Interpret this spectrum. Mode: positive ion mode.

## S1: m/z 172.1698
1) 154.159 / 100 C10H20N+ (loss of H2O)
2) 172.170 / 54 precursor
3) 109.101 / 3
4) 126.038 / 2
What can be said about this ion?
Tentatively the lipid SPB 10:1;O (C10H21NO, [M+H]+). (p = 0.79). It comes off at 4.1 min.

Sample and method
Source given for the study: environmental samples
Acquired on: Q Exactive
Extract: solid-phase extraction (PPL)
Material: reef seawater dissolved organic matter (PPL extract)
Setting: coral reef, Moorea
Title: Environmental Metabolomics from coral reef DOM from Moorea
